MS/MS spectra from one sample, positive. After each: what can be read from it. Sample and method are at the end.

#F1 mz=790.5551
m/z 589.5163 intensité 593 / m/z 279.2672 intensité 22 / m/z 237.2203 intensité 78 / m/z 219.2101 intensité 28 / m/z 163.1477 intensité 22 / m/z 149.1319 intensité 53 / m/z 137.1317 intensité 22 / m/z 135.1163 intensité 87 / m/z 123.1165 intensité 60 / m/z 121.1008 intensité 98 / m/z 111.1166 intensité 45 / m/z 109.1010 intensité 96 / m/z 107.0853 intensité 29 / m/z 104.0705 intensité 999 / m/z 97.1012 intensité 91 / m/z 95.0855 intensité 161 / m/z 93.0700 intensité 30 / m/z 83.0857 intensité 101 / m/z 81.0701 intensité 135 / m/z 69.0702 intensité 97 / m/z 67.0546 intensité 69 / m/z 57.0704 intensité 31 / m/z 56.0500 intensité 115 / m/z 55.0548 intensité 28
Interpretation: Main product ions: 589.5163 C38H69O4+, 104.0705 C4H10NO2+, 95.0855 C7H11+, 83.0857 C6H11+, 81.0701 C6H9+, 56.0500 C3H6N+. Likely the lipid PS 36:1 (C42H80NO10P, [M+H]+). Retention time: 24.7 min.

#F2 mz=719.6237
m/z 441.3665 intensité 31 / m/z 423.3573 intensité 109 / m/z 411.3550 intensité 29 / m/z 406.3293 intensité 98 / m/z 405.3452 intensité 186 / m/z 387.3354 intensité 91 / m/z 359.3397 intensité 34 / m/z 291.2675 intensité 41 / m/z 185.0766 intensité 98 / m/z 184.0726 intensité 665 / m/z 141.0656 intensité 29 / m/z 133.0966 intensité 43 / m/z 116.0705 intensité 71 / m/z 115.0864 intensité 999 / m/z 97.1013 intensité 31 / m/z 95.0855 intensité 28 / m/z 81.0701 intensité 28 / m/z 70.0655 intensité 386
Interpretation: Low-mass fragments fit 116.0705 C5H10NO2+, 115.0864 C5H11N2O+, 70.0655 C4H8N+. No confident formula. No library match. Retention time: 24.7 min.

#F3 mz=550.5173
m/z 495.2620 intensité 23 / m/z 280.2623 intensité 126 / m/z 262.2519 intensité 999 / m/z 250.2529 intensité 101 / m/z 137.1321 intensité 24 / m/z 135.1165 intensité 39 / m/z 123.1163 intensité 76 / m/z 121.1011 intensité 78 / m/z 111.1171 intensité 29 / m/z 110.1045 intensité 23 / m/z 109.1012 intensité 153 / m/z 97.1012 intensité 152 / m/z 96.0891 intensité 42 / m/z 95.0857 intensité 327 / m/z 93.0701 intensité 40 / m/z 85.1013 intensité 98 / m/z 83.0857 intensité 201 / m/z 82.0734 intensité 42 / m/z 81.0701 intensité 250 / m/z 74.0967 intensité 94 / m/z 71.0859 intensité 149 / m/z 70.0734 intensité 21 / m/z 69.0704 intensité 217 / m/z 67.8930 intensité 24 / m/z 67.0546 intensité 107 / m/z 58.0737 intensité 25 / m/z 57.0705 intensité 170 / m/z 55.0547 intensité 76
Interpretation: Assigned ions: 262.2519 C18H32N+, 95.0857 C7H11+, 81.0701 C6H9+, 69.0704 C5H9+. Likely the lipid Cer 35:2;O2 (C35H67NO3, [M+H]+). Retention time: 24.7 min.

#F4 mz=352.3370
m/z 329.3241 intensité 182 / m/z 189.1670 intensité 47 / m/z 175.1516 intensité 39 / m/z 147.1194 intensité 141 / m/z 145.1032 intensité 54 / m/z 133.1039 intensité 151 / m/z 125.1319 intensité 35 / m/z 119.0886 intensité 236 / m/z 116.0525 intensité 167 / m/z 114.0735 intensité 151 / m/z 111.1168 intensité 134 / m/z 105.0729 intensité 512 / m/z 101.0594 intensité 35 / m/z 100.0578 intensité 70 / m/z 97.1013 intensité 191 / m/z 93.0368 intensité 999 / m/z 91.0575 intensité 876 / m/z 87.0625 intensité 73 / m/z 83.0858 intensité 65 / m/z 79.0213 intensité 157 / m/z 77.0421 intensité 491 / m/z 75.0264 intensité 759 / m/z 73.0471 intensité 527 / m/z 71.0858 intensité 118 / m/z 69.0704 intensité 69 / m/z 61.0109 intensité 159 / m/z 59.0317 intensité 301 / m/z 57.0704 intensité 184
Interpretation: Low-mass fragments fit 111.1168 C8H15+, 97.1013 C7H13+, 71.0858 C5H11+, 69.0704 C5H9+, 57.0704 C4H9+. No confident formula. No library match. Retention time: 24.7 min.

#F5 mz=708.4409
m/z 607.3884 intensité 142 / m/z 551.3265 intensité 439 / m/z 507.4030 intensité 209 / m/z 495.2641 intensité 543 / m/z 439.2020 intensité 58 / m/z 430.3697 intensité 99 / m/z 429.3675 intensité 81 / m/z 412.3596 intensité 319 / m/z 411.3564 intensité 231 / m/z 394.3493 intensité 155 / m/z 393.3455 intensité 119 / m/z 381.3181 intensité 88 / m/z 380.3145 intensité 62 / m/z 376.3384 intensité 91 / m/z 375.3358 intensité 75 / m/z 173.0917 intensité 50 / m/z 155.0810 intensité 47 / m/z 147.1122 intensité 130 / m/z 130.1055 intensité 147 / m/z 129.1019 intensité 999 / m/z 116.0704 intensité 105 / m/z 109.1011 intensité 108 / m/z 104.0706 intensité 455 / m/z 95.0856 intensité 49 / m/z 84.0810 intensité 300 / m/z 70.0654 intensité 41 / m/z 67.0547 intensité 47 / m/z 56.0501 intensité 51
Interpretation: Low-mass fragments fit 147.1122 C6H15N2O2+, 129.1019 C6H13N2O+, 109.1011 C8H13+, 104.0706 C4H10NO2+, 84.0810 C5H10N+. No confident formula. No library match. Retention time: 24.7 min.

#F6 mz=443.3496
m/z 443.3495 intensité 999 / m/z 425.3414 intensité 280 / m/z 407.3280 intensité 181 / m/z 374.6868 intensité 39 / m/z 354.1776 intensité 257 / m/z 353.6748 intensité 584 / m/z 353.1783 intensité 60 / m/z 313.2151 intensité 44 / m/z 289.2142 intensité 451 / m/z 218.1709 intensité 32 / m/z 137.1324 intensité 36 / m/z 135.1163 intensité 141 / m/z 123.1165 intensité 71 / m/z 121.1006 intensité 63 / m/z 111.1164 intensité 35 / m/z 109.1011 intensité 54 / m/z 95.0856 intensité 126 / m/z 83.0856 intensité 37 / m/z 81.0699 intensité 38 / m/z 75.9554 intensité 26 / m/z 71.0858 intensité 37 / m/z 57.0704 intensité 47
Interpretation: Losses from the precursor: H2O to 425.3414. Peaks explained: 425.3414 C29H45O2+, 135.1163 C10H15+, 123.1165 C9H15+, 95.0856 C7H11+. C29H47O3+; most likely C29H46O3 as [M+H]+. No structure assigned. Retention time: 24.6 min.

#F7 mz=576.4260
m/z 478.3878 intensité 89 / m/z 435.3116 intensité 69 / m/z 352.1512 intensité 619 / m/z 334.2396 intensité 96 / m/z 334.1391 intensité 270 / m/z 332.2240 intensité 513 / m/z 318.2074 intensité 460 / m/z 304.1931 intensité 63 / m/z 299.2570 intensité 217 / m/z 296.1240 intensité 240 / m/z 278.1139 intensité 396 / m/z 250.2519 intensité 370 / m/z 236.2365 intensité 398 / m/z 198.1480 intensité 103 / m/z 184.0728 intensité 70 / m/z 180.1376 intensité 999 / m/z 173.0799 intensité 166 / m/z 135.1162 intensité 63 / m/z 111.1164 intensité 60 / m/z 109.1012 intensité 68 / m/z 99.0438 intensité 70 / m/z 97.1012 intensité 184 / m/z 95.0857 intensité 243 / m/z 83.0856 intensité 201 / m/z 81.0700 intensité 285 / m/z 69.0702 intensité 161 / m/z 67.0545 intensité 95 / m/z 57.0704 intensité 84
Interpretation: Peaks explained: 332.2240 C17H34NO3S+, 250.2519 C17H32N+, 236.2365 C16H30N+, 180.1376 C11H18NO+, 95.0857 C7H11+, 81.0700 C6H9+. C31H62NO6S+; most likely C31H61NO6S as [M+H]+. No structure assigned. Retention time: 24.6 min.

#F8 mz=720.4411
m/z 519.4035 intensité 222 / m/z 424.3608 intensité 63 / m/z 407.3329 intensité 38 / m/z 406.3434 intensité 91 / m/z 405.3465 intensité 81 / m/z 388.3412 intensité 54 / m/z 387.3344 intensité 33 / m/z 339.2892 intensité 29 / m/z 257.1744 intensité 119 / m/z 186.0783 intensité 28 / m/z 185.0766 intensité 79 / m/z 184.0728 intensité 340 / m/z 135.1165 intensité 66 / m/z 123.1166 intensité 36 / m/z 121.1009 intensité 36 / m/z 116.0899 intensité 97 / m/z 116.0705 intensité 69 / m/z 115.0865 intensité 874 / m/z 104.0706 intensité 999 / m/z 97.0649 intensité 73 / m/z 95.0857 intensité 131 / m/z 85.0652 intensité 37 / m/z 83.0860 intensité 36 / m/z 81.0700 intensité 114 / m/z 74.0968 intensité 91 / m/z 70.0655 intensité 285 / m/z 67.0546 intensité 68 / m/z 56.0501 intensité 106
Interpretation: Assigned ions: 519.4035 C32H55O5+, 257.1744 C14H25O4+, 184.0728 C5H15NO4P+, 104.0706 C4H10NO2+, 95.0857 C7H11+, 70.0655 C4H8N+. Best ion formula, uncertain: C36H67NO11P+. Retention time: 24.8 min.

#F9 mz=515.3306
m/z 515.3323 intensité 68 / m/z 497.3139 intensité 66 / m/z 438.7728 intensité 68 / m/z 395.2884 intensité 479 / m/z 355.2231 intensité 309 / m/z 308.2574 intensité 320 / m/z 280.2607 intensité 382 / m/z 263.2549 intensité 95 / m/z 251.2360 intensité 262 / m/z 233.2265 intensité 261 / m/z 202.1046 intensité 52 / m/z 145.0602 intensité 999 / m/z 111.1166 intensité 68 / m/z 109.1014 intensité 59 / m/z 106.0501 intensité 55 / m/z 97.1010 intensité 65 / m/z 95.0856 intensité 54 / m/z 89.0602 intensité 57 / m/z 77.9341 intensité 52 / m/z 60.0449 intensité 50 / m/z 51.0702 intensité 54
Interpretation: C26H47N2O8+; most likely C26H46N2O8 as [M+H]+. No structure assigned. Retention time: 24.7 min.

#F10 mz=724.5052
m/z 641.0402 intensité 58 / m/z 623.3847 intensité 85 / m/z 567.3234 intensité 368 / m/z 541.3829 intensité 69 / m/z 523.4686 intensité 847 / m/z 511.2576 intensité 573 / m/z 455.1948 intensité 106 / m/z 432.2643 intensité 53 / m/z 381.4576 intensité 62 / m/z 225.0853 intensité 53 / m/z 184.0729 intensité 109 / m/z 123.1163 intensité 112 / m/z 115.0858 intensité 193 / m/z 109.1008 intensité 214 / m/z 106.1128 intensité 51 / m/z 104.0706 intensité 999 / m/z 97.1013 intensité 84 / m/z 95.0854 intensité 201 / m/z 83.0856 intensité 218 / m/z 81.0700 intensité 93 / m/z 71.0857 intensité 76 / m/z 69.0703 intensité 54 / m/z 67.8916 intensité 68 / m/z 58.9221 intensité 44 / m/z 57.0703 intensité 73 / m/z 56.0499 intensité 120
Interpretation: Peaks explained: 123.1163 C9H15+, 109.1008 C8H13+, 104.0706 C4H10NO2+, 95.0854 C7H11+, 83.0856 C6H11+, 56.0499 C3H6N+. Best ion formula, uncertain: C37H75NO10P+. Retention time: 24.6 min.

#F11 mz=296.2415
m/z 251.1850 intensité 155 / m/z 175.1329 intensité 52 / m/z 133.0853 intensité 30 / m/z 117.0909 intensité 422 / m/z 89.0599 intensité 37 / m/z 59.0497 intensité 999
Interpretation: Losses from the precursor: C2H7N to 251.1850. Fragment formulas: 117.0909 C6H13O2+, 59.0497 C3H7O+. C14H34NO5+; most likely C14H30O5 as [M+NH4]+. No structure assigned. Retention time: 24.7 min.
Ranked candidates for C14H30O5 [M+NH4]+: CCOCC(C)OCC(C)OCC(C)OCC(C)O: 0.27; 2-[2-[2-(2-ethoxypropoxy)propoxy]propoxy]propan-1-ol, CCOC(C)COC(C)COC(C)COC(C)CO: 0.08; CCOCCCOCCCOCCCOCCCO (in silico): 0.03; none of these: 0.62

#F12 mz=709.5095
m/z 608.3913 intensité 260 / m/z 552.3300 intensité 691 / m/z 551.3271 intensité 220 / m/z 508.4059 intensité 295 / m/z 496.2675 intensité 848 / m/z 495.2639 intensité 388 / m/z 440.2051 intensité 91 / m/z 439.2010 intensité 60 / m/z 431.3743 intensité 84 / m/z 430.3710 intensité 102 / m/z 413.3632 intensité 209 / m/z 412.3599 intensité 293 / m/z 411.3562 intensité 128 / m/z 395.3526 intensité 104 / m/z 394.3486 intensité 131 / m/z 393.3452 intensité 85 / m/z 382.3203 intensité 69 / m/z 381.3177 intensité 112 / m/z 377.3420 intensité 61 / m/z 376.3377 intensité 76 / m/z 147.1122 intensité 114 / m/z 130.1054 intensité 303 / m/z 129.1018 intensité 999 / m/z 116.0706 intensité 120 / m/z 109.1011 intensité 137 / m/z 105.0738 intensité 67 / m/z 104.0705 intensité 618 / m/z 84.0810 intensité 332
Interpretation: Low-mass fragments fit 129.1018 C6H13N2O+, 116.0706 C5H10NO2+, 109.1011 C8H13+, 104.0705 C4H10NO2+, 84.0810 C5H10N+. No confident formula. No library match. Retention time: 24.7 min.

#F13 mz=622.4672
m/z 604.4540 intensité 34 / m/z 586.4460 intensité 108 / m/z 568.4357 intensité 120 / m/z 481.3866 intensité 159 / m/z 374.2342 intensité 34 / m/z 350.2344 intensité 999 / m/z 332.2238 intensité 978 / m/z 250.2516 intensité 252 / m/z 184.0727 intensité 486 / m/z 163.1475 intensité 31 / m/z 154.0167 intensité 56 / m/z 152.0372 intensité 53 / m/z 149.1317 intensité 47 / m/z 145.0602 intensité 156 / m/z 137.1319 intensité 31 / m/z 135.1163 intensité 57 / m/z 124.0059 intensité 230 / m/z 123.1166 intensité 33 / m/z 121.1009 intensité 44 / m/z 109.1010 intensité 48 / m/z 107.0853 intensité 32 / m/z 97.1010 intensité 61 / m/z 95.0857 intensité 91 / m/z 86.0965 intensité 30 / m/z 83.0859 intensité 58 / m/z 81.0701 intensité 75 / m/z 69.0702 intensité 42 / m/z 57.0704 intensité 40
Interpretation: Low-mass fragments fit 145.0602 C5H9N2O3+, 97.1010 C7H13+, 95.0857 C7H11+, 83.0859 C6H11+, 81.0701 C6H9+. No confident formula. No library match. Retention time: 24.7 min.

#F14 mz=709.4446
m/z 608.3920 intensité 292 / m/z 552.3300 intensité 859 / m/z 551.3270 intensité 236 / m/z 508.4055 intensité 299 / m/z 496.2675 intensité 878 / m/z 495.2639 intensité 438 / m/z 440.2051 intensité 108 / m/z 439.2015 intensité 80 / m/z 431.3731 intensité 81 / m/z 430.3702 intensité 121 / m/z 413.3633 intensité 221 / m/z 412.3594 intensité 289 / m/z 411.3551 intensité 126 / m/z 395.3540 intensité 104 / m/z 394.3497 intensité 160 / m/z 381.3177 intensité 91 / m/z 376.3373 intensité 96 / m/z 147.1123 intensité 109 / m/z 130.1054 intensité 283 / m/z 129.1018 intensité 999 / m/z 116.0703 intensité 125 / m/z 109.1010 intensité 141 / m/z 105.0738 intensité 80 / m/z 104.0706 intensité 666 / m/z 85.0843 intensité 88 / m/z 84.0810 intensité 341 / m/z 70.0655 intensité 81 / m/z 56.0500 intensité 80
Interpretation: Low-mass fragments fit 129.1018 C6H13N2O+, 116.0703 C5H10NO2+, 109.1010 C8H13+, 104.0706 C4H10NO2+, 84.0810 C5H10N+. No confident formula. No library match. Retention time: 24.7 min.

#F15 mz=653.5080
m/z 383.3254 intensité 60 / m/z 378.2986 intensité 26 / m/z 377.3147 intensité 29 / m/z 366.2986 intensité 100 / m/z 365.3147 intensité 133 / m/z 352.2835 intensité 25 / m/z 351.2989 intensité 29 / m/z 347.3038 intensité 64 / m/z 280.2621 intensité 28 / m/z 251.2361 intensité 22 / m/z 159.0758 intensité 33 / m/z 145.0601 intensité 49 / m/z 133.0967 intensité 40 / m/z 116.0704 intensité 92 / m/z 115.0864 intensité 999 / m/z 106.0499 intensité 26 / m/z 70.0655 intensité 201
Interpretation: Fragments: 365.3147 C22H41N2O2+, 115.0864 C5H11N2O+, 70.0655 C4H8N+. [M+H]+ of C37H68N2O7; a weak lead is CC(C)CCCCCCCC=CCCC(=O)OC(CCCCCCCCCCCC(C)C)CC(=O)NCC(=O)NC(CO)C(=O)O or something close to it. Likely class: Carboxylic acids and derivatives. Retention time: 24.7 min.
Ranked candidates for C37H68N2O7 [M+H]+: CC(C)CCCCCCCC=CCCC(=O)OC(CCCCCCCCCCCC(C)C)CC(=O)NCC(=O)NC(CO)C(=O)O: 0.27; none of these: 0.73

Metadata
Source: Erythrobacter vulgaris
MS platform: Q Exactive Plus
Preparation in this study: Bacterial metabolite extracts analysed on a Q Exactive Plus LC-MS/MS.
Material: bacterial metabolite extract
Setting: Wadden Sea isolate
Study: microbeMASST submission MPI Bremen
Keywords: Bacteria, Metabolite extract
MassIVE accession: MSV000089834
